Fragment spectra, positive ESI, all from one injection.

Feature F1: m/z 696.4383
177.1124 14 C8H17O4+ (*CCOCCOCCOCCO)
175.0966 3
134.0894 3
133.0861 54 C6H13O3+ (*CCOCCOCCO)
131.0704 4 C6H11O3+
90.0632 3
89.0599 100 C4H9O2+ (*CCOCCO)
87.0443 16 C4H7O2+
73.0652 3
ID: [M+NH4]+ of C30H62O16, probably HO-PEG15-OH, OCCOCCOCCOCCOCCOCCOCCOCCOCCOCCOCCOCCOCCOCCOCCO. tR 2.2 min.
Structure candidates for C30H62O16 [M+NH4]+, most likely first: 89% HO-PEG15-OH, OCCOCCOCCOCCOCCOCCOCCOCCOCCOCCOCCOCCOCCOCCOCCO; 11% something else

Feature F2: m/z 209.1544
209.1539 19 C13H21O2+ precursor
193.0861 17
191.1432 10 C13H19O+ (H2O lost)
173.1328 8 C13H17+ (2 H2O lost)
151.1120 40 C10H15O+ (C3H6O lost)
151.0757 22 C9H11O2+ (C4H10 lost)
149.1327 9 C11H17+ (C2H4O2 lost)
136.0759 100
135.0806 6 C9H11O+ (C4H10O lost)
133.1013 12 C10H13+ (C3H8O2 lost)
123.0806 34 C8H11O+ (C5H10O lost)
121.1013 8 C9H13+ (C4H8O2 lost)
121.0650 6 C8H9O+ (C5H12O lost)
119.0493 10
109.1014 16 C8H13+ (C5H8O2 lost)
107.0857 8 C8H11+ (C5H10O2 lost)
99.0806 9 C6H11O+ (C7H10O lost)
99.0442 15 C5H7O2+ (C8H14 lost)
95.0857 6 C7H11+ (C6H10O2 lost)
93.0700 8 C7H9+ (C6H12O2 lost)
71.0495 16 C4H7O+ (C9H14O lost)
69.0339 6 C4H5O+ (C9H16O lost)
ID: C13H21O2+; most likely C13H20O2 as [M+H]+. No structure assigned. tR 2.2 min.
Structure candidates for C13H20O2 [M+H]+, most likely first: 12% CC(=O)C=CC12OC1(C)CCCC2(C)C; 9% 3,5,5-trimethyl-4-(3-oxobutyl)cyclohex-2-en-1-one, CC(=O)CCC1C(C)=CC(=O)CC1(C)C; 79% something else

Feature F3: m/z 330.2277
330.2277 66 C17H32NO5+ precursor
311.1750 41
295.1903 20 C17H27O4+ (H2O + NH3 lost)
295.1535 17
294.1482 17
277.1798 17 C17H25O3+ (2 H2O + NH3 lost)
268.1627 23
267.1591 100 C15H23O4+ (C2H9NO lost)
249.1487 34 C15H21O3+ (C2H11NO2 lost)
209.1174 50
207.1142 16
167.1069 28 C10H15O2+ (C7H17NO3 lost)
162.0551 54 C9H8NO2+ (C8H24O3 lost)
125.0962 34 C8H13O+
109.1013 15 C8H13+
109.0650 18 C7H9O+
107.0857 20 C8H11+
99.0443 25 C5H7O2+
95.0857 20 C7H11+
91.0544 46 C7H7+
85.0286 63 C4H5O2+
81.0702 21 C6H9+
ID: Tentative composition C17H32NO5+. tR 2.3 min.

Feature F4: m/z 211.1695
193.1589 23 C13H21O+ (H2O lost)
175.1484 31 C13H19+ (2 H2O lost)
151.1483 16 C11H19+ (C2H4O2 lost)
151.1121 10 C10H15O+ (C3H8O lost)
149.0600 8
137.0962 20 C9H13O+ (C4H10O lost)
136.1203 11
135.1170 85 C10H15+ (C3H8O2 lost)
133.1013 21 C10H13+ (C3H10O2 lost)
123.1169 9 C9H15+ (C4H8O2 lost)
123.0806 14 C8H11O+ (C5H12O lost)
121.1013 12 C9H13+ (C4H10O2 lost)
119.0857 26
110.1047 9
109.1014 100 C8H13+ (C5H10O2 lost)
109.0650 11 C7H9O+ (C6H14O lost)
107.0857 18 C8H11+ (C5H12O2 lost)
95.0857 32 C7H11+ (C6H12O2 lost)
83.0858 9 C6H11+ (C7H12O2 lost)
83.0494 12 C5H7O+ (C8H16O lost)
81.0702 15 C6H9+ (C7H14O2 lost)
69.0703 13 C5H9+ (C8H14O2 lost)
ID: C13H23O2+; most likely C13H22O2 as [M+H]+. No structure assigned. tR 2.3 min.

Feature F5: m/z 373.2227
212.1729 12
211.1695 79 C13H23O2+ (C6H10O5 lost)
194.1622 10
193.1589 64 C13H21O+ (C6H12O6 lost)
176.1517 7
175.1483 55 C13H19+ (C6H14O7 lost)
151.1483 11 C11H19+
151.1120 6 C10H15O+
149.1327 7 C11H17+
137.0962 16 C9H13O+
136.1203 11
135.1169 100 C10H15+
133.1013 18 C10H13+
123.0805 10 C8H11O+
121.1013 10 C9H13+
119.0857 37 C9H11+
110.1046 7
109.1013 80 C8H13+
107.0856 10 C8H11+
95.0856 19 C7H11+
83.0494 6 C5H7O+
69.0703 7 C5H9+
ID: C19H33O7+; most likely C19H32O7 as [M+H]+. No structure assigned. tR 2.3 min.
Structure candidates for C19H32O7 [M+H]+, most likely first: 12% CC1=CC(=O)CC(C)(C)C1CCC(C)OC1OC(CO)C(O)C(O)C1O; 88% something else

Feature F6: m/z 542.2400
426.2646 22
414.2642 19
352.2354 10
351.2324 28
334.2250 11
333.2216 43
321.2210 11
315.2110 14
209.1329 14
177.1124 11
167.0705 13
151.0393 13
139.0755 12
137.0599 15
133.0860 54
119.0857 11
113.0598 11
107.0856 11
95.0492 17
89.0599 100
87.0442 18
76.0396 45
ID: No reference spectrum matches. Formula candidates: C29H36NO9+ 0.13. By mass alone: 119.0857 C9H11+, 107.0856 C8H11+, 89.0599 C4H9O2+, 87.0442 C4H7O2+, 76.0396 C2H6NO2+. tR 2.2 min.

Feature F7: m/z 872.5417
447.3482 3
177.1124 13 C8H17O4+ (*CCOCCOCCOCCO)
175.0966 4 C8H15O4+
134.0896 3
133.0861 59 C6H13O3+ (*CCOCCOCCO)
131.0707 5 C6H11O3+
113.0598 3
90.0633 4
89.0599 100 C4H9O2+ (*CCOCCO)
87.0443 25 C4H7O2+
73.0652 3
ID: [M+NH4]+ of C38H78O20, probably OCCOCCOCCOCCOCCOCCOCCOCCOCCOCCOCCOCCOCCOCCOCCOCCOCCOCCOCCO. Class: Organooxygen compounds. tR 2.4 min.
Structure candidates for C38H78O20 [M+NH4]+, most likely first: 73% OCCOCCOCCOCCOCCOCCOCCOCCOCCOCCOCCOCCOCCOCCOCCOCCOCCOCCOCCO; 27% something else

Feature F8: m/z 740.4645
177.1124 13 C8H17O4+ (*CCOCCOCCOCCO)
175.0967 3
134.0894 3
133.0861 54 C6H13O3+ (*CCOCCOCCO)
131.0704 5 C6H11O3+
90.0632 3
89.0599 100 C4H9O2+ (*CCOCCO)
87.0443 18 C4H7O2+
73.0652 3
ID: [M+NH4]+ of C32H66O17, probably HO-PEG16-OH, OCCOCCOCCOCCOCCOCCOCCOCCOCCOCCOCCOCCOCCOCCOCCOCCO. Class: Organooxygen compounds. tR 2.2 min.
Structure candidates for C32H66O17 [M+NH4]+, most likely first: 84% HO-PEG16-OH, OCCOCCOCCOCCOCCOCCOCCOCCOCCOCCOCCOCCOCCOCCOCCOCCO; 16% something else

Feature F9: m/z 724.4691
447.3480 2
177.1124 13 C8H17O4+
175.0966 2
134.0894 4
133.0861 58 C6H13O3+
131.0704 5 C6H11O3+
90.0631 4
89.0599 100 C4H9O2+
87.0443 18 C4H7O2+
73.0651 3
ID: Tentative composition C32H70NO16+. tR 2.2 min.
Structure candidates for C32H66O16 [M+NH4]+, most likely first: 11% OCCOCCOCCOCCOCCOCCOCCOCCCCOCCOCCOCCOCCOCCOCCOCCO (in silico); 4% CCOCCOCCOCCOCCOCCOCCOCCOCCOCCOCCOCCOCCOCCOCCOCCO; 85% something else

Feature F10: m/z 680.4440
177.1124 14 C8H17O4+
175.0967 2
134.0893 4
133.0861 58 C6H13O3+
131.0704 5 C6H11O3+
90.0632 4
89.0599 100 C4H9O2+
87.0443 15 C4H7O2+
73.0652 2
ID: C30H66NO15+; most likely C30H62O15 as [M+NH4]+. No structure assigned. tR 2.2 min.
Structure candidates for C30H62O15 [M+NH4]+, most likely first: 43% CCOCCOCCOCCOCCOCCOCCOCCOCCOCCOCCOCCOCCOCCOCCO; 17% OCCOCCOCCOCCOCCOCCOCCCCOCCOCCOCCOCCOCCOCCOCCO; 40% something else

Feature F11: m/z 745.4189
745.4199 100 C32H66NaO17+ precursor
719.9203 2
545.5272 2
418.1870 2
393.2120 3
375.0623 2
211.1698 22 C13H23O2+
193.1590 10 C13H21O+
177.1129 3 C8H17O4+
175.1486 9 C13H19+
175.0970 3 C8H15O4+
137.0965 2 C9H13O+
135.1169 11 C10H15+
134.0397 2
133.0861 22 C6H13O3+
131.0707 3 C6H11O3+
119.0856 9 C9H11+
113.0604 2 C6H9O2+
109.1015 9 C8H13+
90.0632 5
89.0600 43 C4H9O2+
87.0443 16 C4H7O2+
ID: [M+Na]+ of C32H66O17; best candidate, uncertain: HO-PEG16-OH, OCCOCCOCCOCCOCCOCCOCCOCCOCCOCCOCCOCCOCCOCCOCCOCCO. A better scan would help confirm this. tR 2.2 min.
Structure candidates for C32H66O17 [M+Na]+, most likely first: 57% HO-PEG16-OH, OCCOCCOCCOCCOCCOCCOCCOCCOCCOCCOCCOCCOCCOCCOCCOCCO; 4% CCOC(O)COCCOCCOCCOCCOCCOCCOCCOCCOCCOCCOCCOCCOCCOCCO; 39% something else

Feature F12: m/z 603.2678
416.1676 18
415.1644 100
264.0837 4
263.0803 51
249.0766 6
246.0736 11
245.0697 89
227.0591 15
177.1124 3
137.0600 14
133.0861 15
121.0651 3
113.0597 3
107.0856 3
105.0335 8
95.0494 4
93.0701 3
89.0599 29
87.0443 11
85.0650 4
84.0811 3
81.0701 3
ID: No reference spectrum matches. No confident formula. By mass alone: 89.0599 C4H9O2+, 87.0443 C4H7O2+. tR 2.3 min.

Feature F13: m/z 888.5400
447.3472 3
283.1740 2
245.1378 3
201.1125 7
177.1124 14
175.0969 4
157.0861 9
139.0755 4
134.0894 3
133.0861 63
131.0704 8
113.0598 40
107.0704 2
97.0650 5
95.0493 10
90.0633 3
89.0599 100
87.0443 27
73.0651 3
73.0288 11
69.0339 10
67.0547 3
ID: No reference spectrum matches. No confident formula. By mass alone: 89.0599 C4H9O2+, 87.0443 C4H7O2+, 73.0288 C3H5O2+, 69.0339 C4H5O+. tR 2.2 min.

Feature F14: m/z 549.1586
549.1586 45 C24H30NaO13+ precursor
478.2627 15
460.2525 10
353.2487 7
336.2411 5
335.2370 17
317.2268 7
209.1335 4 C16H17+
177.1125 13 C8H17O4+
159.1171 5 C12H15+
134.0893 4
133.0861 51 C6H13O3+
131.0706 5 C6H11O3+
126.0221 28
113.0600 8 C6H9O2+
101.0598 7 C5H9O2+
90.0632 4
89.0599 100 C4H9O2+
87.0443 22 C4H7O2+
81.0702 4 C6H9+
73.0288 6 C3H5O2+
59.0497 4 C3H7O+
ID: Tentative composition C24H30NaO13+. tR 2.4 min.

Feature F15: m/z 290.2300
228.1678 16
227.1645 100 C13H23O3+ (C2H9NO lost)
210.1573 10
209.1539 62 C13H21O2+ (C2H11NO2 lost)
191.1432 13 C13H19O+ (C2H13NO3 lost)
173.1325 6 C13H17+ (C2H15NO4 lost)
169.1228 4
167.1432 5
151.1120 15 C10H15O+ (C5H17NO3 lost)
149.1327 6 C11H17+ (C4H15NO4 lost)
139.1119 6 C9H15O+ (C6H17NO3 lost)
133.1013 7 C10H13+ (C5H19NO4 lost)
128.1152 5
127.1119 52 C8H15O+ (C7H17NO3 lost)
127.0755 4 C7H11O2+ (C8H21NO2 lost)
125.0962 5 C8H13O+ (C7H19NO3 lost)
123.0806 12 C8H11O+ (C7H21NO3 lost)
121.1013 4
109.1013 39 C8H13+ (C7H19NO4 lost)
99.0442 8 C5H7O2+ (C10H25NO2 lost)
85.0650 7 C5H9O+
71.0495 7 C4H7O+
ID: C15H32NO4+; most likely C15H28O4 as [M+NH4]+. No structure assigned. tR 2.2 min.

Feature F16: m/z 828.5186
447.3469 3
177.1123 13 C8H17O4+ (*CCOCCOCCOCCO)
175.0967 3
134.0895 3
133.0860 56 C6H13O3+ (*CCOCCOCCO)
131.0704 5 C6H11O3+
117.0909 2
107.0705 2
90.0632 3
89.0599 100 C4H9O2+ (*CCOCCO)
87.0442 23 C4H7O2+
73.0651 3
ID: [M+NH4]+ of C36H74O19, probably OCCOCCOCCOCCOCCOCCOCCOCCOCCOCCOCCOCCOCCOCCOCCOCCOCCOCCO. tR 2.3 min.
Structure candidates for C36H74O19 [M+NH4]+, most likely first: 70% OCCOCCOCCOCCOCCOCCOCCOCCOCCOCCOCCOCCOCCOCCOCCOCCOCCOCCO; 30% something else

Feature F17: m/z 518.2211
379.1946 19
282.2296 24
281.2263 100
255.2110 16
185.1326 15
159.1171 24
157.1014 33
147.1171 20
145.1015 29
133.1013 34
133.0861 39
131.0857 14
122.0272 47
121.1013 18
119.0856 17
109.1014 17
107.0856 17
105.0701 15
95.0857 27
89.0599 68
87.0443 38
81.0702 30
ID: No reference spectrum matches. Formula candidates: C27H36NO7S+ 0.58. If C27H36NO7S+: main product ions: 379.1946 C21H31O4S+, 281.2263 C21H29+, 255.2110 C19H27+, 185.1326 C14H17+, 159.1171 C12H15+, 157.1014 C12H13+, 147.1171 C11H15+, 145.1015 C11H13+, 133.1013 C10H13+, 131.0857 C10H11+, 122.0272 C3H8NO2S+, 121.1013 C9H13+, 119.0856 C9H11+, 109.1014 C8H13+, 107.0856 C8H11+, 105.0701 C8H9+, 95.0857 C7H11+, 87.0443 C4H7O2+, 81.0702 C6H9+. tR 2.4 min.

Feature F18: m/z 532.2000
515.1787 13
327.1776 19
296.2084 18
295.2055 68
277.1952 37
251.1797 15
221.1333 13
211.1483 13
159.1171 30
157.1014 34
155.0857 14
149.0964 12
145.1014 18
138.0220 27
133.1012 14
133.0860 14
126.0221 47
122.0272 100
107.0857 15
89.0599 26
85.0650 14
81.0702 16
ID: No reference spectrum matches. Formula candidates: C27H34NO8S+ 0.22. By mass alone: 159.1171 C12H15+, 157.1014 C12H13+, 155.0857 C12H11+, 145.1014 C11H13+, 133.1012 C10H13+, 107.0857 C8H11+, 89.0599 C4H9O2+, 81.0702 C6H9+. tR 2.2 min.

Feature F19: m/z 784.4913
177.1124 13 C8H17O4+ (*CCOCCOCCOCCO)
175.0966 3
134.0892 3
133.0861 54 C6H13O3+ (*CCOCCOCCO)
131.0704 4 C6H11O3+
117.0911 2
90.0632 4
89.0599 100 C4H9O2+ (*CCOCCO)
87.0443 20 C4H7O2+
73.0652 3
ID: [M+NH4]+ of C34H70O18, probably HO-PEG17-OH, OCCOCCOCCOCCOCCOCCOCCOCCOCCOCCOCCOCCOCCOCCOCCOCCOCCO. tR 2.3 min.
Structure candidates for C34H70O18 [M+NH4]+, most likely first: 87% HO-PEG17-OH, OCCOCCOCCOCCOCCOCCOCCOCCOCCOCCOCCOCCOCCOCCOCCOCCOCCO; 13% something else

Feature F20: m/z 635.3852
177.1123 11 C8H17O4+ (*CCOCCOCCOCCO)
134.0893 2
133.0860 52 C6H13O3+ (*CCOCCOCCO)
131.0705 4
90.0632 4
89.0599 100 C4H9O2+ (*CCOCCO)
87.0442 16 C4H7O2+
73.0652 2
ID: [M+H]+ of C28H58O15, probably HO-PEG14-OH, OCCOCCOCCOCCOCCOCCOCCOCCOCCOCCOCCOCCOCCOCCO. tR 2.2 min.
Structure candidates for C28H58O15 [M+H]+, most likely first: 83% HO-PEG14-OH, OCCOCCOCCOCCOCCOCCOCCOCCOCCOCCOCCOCCOCCOCCO; 17% something else

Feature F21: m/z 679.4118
177.1124 11 C8H17O4+ (*CCOCCOCCOCCO)
175.0969 2
134.0894 2
133.0861 51 C6H13O3+ (*CCOCCOCCO)
131.0705 5 C6H11O3+
103.0392 3
90.0632 3
89.0599 100 C4H9O2+ (*CCOCCO)
87.0443 18 C4H7O2+
73.0651 3
ID: [M+H]+ of C30H62O16, probably HO-PEG15-OH, OCCOCCOCCOCCOCCOCCOCCOCCOCCOCCOCCOCCOCCOCCOCCO. tR 2.2 min.
Structure candidates for C30H62O16 [M+H]+, most likely first: 86% HO-PEG15-OH, OCCOCCOCCOCCOCCOCCOCCOCCOCCOCCOCCOCCOCCOCCOCCO; 14% something else

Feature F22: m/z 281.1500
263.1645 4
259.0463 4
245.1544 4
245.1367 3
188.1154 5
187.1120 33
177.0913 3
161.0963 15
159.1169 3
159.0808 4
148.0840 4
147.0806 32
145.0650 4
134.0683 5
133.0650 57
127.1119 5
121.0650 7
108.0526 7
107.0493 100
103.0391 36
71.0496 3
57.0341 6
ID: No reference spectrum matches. Formula candidates: C14H21N2O4+ 0.46. By mass alone: 103.0391 C4H7O3+, 57.0341 C3H5O+. tR 2.3 min.

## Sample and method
Organism: Homo sapiens
Mass spectrometer: Q Exactive
Sample metadata: extract: ethanol-water (9:1); material: feces; method: C18 reverse phase, positive ESI, Q Exactive
Tags: SEED, untargeted metabolomics, fecal
